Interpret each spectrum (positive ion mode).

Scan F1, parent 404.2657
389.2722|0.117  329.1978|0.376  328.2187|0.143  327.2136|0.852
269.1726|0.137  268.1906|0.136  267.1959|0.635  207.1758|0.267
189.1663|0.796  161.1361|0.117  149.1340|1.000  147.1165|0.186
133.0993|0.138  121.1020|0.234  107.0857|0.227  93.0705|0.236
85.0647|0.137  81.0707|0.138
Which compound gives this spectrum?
Ion formula probably C20H38NO7+. A better scan would help confirm this. Retention 309 s.

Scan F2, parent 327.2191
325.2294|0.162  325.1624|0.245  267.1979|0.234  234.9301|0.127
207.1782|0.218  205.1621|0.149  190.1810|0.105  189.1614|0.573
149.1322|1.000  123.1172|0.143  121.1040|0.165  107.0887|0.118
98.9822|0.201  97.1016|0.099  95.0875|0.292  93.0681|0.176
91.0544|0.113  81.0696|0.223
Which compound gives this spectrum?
Losses from the precursor: C2H4O2 to 267.1979. Fragments with one fitting formula: 149.1322 C11H17+, 123.1172 C9H15+, 97.1016 C7H13+, 91.0544 C7H7+, 81.0696 C6H9+. Retention 310 s.

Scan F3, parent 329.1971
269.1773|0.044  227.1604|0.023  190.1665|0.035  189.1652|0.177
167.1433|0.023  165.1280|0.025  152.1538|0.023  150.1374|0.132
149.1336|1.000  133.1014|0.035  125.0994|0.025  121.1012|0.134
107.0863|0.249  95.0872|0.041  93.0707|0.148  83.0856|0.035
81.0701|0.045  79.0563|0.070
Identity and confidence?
Composition C17H29O6+; not identified further. A better scan would help confirm this. Retention 311 s.

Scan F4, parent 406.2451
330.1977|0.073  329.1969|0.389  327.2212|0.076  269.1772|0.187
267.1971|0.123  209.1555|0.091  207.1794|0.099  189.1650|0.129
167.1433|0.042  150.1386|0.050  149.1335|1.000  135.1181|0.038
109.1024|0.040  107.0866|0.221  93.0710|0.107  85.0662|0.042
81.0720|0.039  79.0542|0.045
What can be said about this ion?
Ion formula probably C19H36NO8+. A better scan would help confirm this. Retention 311 s.

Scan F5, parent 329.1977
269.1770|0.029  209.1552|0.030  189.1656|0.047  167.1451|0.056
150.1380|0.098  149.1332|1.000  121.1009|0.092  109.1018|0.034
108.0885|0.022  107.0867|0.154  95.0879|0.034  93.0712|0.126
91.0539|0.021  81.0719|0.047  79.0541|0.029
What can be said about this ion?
Ion formula probably C17H29O6+. A better scan would help confirm this. Retention 312 s.

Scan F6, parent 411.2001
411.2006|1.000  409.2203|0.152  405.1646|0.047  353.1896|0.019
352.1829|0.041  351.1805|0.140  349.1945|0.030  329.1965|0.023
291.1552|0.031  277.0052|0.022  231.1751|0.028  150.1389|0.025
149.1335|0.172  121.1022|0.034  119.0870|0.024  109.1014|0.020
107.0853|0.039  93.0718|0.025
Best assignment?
Composition C19H32NaO8+; not identified further. A better scan would help confirm this. Retention 312 s.

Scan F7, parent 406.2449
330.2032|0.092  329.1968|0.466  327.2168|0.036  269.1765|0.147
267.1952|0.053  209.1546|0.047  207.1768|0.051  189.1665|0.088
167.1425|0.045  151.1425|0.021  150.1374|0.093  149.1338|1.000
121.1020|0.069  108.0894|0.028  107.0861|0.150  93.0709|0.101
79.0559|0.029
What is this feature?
Ion formula probably C19H36NO8+. A better scan would help confirm this. Retention 312 s.

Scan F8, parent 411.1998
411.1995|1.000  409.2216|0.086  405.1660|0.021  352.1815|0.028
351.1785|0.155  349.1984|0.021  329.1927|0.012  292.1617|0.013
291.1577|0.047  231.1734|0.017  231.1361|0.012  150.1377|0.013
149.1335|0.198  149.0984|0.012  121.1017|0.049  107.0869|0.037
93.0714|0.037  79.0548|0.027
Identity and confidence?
Ion formula probably C19H32NaO8+. A better scan would help confirm this. Retention 313 s.

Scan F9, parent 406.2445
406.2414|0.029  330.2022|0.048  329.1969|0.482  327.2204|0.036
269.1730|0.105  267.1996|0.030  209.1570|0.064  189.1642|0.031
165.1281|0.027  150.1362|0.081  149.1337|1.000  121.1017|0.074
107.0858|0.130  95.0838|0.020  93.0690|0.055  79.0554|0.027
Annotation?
C19H36NO8+; most likely C19H32O8 as [M+NH4]+. No structure assigned. Retention 313 s.

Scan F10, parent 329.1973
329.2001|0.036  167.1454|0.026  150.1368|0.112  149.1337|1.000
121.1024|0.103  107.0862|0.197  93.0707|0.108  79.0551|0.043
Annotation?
Composition C17H29O6+; not identified further. A better scan would help confirm this. Retention 314 s.

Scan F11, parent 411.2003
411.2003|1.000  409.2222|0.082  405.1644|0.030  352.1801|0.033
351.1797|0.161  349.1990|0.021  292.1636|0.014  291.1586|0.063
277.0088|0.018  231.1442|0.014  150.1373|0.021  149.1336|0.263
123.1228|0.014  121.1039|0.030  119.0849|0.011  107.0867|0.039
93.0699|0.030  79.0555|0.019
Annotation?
Ion formula probably C19H32NaO8+. A better scan would help confirm this. Retention 314 s.

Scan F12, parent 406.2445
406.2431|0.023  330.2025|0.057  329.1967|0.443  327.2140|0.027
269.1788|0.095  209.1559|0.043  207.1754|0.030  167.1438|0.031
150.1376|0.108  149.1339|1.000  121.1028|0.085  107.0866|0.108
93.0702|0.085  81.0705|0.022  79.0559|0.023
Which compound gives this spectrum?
Ion formula probably C19H36NO8+. A better scan would help confirm this. Retention 314 s.

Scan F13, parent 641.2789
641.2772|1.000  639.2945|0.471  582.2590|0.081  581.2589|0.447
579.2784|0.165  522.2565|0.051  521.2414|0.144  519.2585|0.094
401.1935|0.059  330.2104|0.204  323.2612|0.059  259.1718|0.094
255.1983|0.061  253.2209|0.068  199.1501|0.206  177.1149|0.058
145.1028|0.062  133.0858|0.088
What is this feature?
Losses from the precursor: C2H4O2 to 581.2589. Retention 314 s.

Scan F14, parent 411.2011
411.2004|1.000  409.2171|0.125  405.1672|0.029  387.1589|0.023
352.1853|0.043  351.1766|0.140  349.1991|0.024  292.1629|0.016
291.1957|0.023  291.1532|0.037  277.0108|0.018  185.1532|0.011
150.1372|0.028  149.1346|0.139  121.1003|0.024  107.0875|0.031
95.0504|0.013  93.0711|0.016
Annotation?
Ion formula probably C19H32NaO8+. A better scan would help confirm this. Retention 315 s.

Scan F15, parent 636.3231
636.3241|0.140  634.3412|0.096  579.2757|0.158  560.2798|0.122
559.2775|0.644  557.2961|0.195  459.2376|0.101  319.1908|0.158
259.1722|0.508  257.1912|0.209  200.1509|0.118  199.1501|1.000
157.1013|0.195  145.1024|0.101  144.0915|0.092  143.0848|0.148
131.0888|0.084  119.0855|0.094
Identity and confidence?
Fragments with one fitting formula: 157.1013 C12H13+, 143.0848 C11H11+, 119.0855 C9H11+. Retention 315 s.

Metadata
Organism: Homo sapiens
Instrument: maXis
Study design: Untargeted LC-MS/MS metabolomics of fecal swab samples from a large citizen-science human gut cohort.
Material: feces
Clinical group: unhealthy (not otherwise specified)
Extract: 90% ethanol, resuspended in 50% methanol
Data set: AmericanGut3K dataset
